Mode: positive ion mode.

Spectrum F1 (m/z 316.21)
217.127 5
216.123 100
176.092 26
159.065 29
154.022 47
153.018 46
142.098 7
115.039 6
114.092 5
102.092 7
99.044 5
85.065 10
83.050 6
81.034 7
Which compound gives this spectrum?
Small ions: 142.098 C6H12N3O+, 115.039 C5H7O3+, 114.092 C6H12NO+, 102.092 C5H12NO+, 99.044 C5H7O2+, 85.065 C5H9O+, 83.050 C5H7O+, 81.034 C5H5O+. Eluted at 1.3 min.

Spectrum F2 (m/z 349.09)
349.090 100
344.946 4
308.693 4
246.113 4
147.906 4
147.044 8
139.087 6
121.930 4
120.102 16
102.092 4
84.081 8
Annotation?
Small ions: 139.087 C7H11N2O+, 120.102 C5H14NO2+, 102.092 C5H12NO+, 84.081 C5H10N+. Commonly read as 84.081 (lysine or pipecolate immonium), though other structures fit. Eluted at 1.4 min.

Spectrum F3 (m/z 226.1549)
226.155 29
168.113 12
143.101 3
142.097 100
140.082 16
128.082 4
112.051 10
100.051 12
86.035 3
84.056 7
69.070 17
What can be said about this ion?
Small ions: 168.113 C8H14N3O+, 142.097 C6H12N3O+, 140.082 C6H10N3O+, 112.051 C4H6N3O+, 100.051 C3H6N3O+, 84.056 C3H6N3+, 69.070 C5H9+. Eluted at 1.2 min.

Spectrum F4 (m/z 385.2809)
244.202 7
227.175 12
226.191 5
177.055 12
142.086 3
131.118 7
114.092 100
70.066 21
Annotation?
Small ions: 131.118 C6H15N2O+, 114.092 C6H12NO+, 70.066 C4H8N+. Commonly read as 70.066 (proline immonium), though other structures fit. Eluted at 1.5 min.

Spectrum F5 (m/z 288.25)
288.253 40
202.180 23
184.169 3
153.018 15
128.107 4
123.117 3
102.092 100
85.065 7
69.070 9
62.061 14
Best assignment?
Small ions: 85.065 C5H9O+, 69.070 C5H9+, 62.061 C2H8NO+. Eluted at 1.4 min.

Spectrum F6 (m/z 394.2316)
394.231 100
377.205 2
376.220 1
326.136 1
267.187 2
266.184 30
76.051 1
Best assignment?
Unknown. Eluted at 1.6 min.

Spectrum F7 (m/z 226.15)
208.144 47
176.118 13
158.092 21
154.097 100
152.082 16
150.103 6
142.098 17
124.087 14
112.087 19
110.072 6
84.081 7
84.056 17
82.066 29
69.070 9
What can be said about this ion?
Not annotated. Eluted at 1.4 min.

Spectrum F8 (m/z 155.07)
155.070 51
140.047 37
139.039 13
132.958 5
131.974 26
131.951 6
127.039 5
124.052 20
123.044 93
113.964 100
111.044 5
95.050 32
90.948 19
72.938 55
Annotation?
Small ions: 139.039 C7H7O3+, 123.044 C7H7O2+, 95.050 C6H7O+. Eluted at 1.3 min.

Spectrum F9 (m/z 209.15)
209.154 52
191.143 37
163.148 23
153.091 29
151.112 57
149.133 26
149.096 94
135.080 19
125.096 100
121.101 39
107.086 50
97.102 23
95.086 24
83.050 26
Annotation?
Small ions: 97.102 C7H13+. Eluted at 1.6 min.

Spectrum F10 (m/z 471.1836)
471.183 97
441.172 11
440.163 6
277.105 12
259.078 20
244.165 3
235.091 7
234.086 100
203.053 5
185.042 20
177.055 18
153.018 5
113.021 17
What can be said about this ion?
Unknown. Eluted at 1.6 min.

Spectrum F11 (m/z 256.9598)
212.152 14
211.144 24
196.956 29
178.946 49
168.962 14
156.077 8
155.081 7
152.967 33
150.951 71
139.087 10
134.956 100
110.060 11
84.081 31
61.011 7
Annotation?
Likely inorganic or metal-containing ion. Eluted at 1.2 min.

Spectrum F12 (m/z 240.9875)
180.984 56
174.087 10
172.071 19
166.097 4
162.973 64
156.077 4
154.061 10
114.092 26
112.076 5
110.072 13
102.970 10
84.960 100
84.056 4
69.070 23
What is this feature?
Likely inorganic or metal-containing ion. Eluted at 1.3 min.

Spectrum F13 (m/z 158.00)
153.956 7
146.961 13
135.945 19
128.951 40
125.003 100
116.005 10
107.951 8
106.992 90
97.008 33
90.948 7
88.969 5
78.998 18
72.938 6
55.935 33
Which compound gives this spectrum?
Likely inorganic or metal-containing ion. Eluted at 1.5 min.

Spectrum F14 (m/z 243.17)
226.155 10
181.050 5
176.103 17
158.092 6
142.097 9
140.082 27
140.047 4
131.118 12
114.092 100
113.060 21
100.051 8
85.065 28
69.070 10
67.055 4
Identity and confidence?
Small ions: 131.118 C6H15N2O+, 114.092 C6H12NO+, 113.060 C6H9O2+, 85.065 C5H9O+, 69.070 C5H9+. Eluted at 1.2 min.

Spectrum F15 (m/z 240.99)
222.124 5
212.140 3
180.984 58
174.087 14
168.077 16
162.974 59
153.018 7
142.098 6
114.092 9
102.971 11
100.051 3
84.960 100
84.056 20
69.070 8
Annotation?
Likely inorganic or metal-containing ion. Eluted at 1.2 min.

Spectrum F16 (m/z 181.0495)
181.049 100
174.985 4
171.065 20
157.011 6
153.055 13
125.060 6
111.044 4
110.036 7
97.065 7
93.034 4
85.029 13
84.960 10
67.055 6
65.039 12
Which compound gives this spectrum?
Small ions: 153.055 C8H9O3+, 125.060 C7H9O2+, 111.044 C6H7O2+, 97.065 C6H9O+, 93.034 C6H5O+, 85.029 C4H5O2+, 67.055 C5H7+, 65.039 C5H5+. Eluted at 1.4 min.

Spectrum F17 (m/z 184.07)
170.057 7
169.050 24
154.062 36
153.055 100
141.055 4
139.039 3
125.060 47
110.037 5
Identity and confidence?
Not annotated. Eluted at 1.5 min.

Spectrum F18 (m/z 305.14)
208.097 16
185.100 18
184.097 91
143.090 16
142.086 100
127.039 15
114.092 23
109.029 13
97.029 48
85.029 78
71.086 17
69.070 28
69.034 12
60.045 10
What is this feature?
Small ions: 127.039 C6H7O3+, 114.092 C6H12NO+, 109.029 C6H5O2+, 97.029 C5H5O2+, 85.029 C4H5O2+, 71.086 C5H11+, 69.070 C5H9+, 69.034 C4H5O+, 60.045 C2H6NO+. Eluted at 1.4 min.

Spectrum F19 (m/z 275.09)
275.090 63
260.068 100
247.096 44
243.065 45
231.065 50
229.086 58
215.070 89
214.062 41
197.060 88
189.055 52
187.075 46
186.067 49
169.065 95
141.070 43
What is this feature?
Small ions: 141.070 C11H9+. Eluted at 1.2 min.

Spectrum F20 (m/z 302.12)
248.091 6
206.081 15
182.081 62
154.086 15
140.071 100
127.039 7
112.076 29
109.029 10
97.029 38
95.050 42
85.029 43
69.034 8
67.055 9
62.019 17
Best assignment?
Small ions: 140.071 C7H10NO2+, 112.076 C6H10NO+, 109.029 C6H5O2+, 97.029 C5H5O2+, 95.050 C6H7O+, 85.029 C4H5O2+, 69.034 C4H5O+, 67.055 C5H7+. Eluted at 1.2 min.

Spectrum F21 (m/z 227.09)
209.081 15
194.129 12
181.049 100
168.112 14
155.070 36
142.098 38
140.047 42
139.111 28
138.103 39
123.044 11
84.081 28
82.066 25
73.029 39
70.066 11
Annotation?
Small ions: 123.044 C7H7O2+, 84.081 C5H10N+, 82.066 C5H8N+, 73.029 C3H5O2+, 70.066 C4H8N+. Commonly read as 84.081 (lysine or pipecolate immonium), though other structures fit. Eluted at 1.6 min.

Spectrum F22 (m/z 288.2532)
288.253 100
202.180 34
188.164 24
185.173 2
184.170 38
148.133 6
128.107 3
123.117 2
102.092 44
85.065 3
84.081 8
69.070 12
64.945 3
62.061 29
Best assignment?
Small ions: 148.133 C7H18NO2+, 128.107 C7H14NO+, 102.092 C5H12NO+, 85.065 C5H9O+, 84.081 C5H10N+, 69.070 C5H9+, 62.061 C2H8NO+. Commonly read as 84.081 (lysine or pipecolate immonium), though other structures fit. Eluted at 1.5 min.

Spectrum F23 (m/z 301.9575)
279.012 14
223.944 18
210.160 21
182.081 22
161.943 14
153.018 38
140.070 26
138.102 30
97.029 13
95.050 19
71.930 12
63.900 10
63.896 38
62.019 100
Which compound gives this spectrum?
Likely inorganic or metal-containing ion. This scan alone may not settle the call. Eluted at 1.3 min.

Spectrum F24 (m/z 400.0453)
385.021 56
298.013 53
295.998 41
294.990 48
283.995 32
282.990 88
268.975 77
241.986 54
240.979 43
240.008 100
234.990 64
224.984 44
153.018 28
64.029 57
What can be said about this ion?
Likely metal adduct ion. Eluted at 1.5 min.

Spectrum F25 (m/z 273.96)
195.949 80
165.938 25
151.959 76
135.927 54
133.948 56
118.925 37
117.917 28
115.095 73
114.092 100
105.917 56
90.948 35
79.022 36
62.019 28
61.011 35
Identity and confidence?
Likely inorganic or metal-containing ion. Eluted at 1.2 min.

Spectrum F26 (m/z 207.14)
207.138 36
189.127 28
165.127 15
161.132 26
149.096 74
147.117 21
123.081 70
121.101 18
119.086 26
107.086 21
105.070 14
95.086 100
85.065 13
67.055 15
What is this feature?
Small ions: 123.081 C8H11O+, 121.101 C9H13+, 119.086 C9H11+, 107.086 C8H11+, 105.070 C8H9+, 95.086 C7H11+, 85.065 C5H9O+, 67.055 C5H7+. Eluted at 1.6 min.

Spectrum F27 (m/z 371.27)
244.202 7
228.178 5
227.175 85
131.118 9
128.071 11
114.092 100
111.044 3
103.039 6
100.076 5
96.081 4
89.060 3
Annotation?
Small ions: 131.118 C6H15N2O+, 128.071 C6H10NO2+, 114.092 C6H12NO+, 103.039 C4H7O3+. Eluted at 1.3 min.

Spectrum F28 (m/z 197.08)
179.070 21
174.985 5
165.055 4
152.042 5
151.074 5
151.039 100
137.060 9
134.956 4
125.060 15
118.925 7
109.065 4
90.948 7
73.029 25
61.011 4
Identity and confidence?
Small ions: 125.060 C7H9O2+, 73.029 C3H5O2+. Eluted at 1.5 min.

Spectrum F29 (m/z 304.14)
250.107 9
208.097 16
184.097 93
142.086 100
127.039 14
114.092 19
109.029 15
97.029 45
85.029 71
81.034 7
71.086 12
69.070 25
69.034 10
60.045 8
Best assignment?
Small ions: 142.086 C7H12NO2+, 127.039 C6H7O3+, 114.092 C6H12NO+, 109.029 C6H5O2+, 97.029 C5H5O2+, 85.029 C4H5O2+, 81.034 C5H5O+, 71.086 C5H11+, 69.070 C5H9+, 69.034 C4H5O+, 60.045 C2H6NO+. Eluted at 1.3 min.

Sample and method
Organism or sample type: Euphorbiaceae
Mass spectrometer: Q-Exactive Plus
Preparation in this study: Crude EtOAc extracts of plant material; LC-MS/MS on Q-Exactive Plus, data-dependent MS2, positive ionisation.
Setting: New Caledonia
Material: plant crude extract
Extract: ethyl acetate
Method: Q-Exactive Plus, ddMS2, positive mode
Project: New Caledonian Euphorbiaceae part2
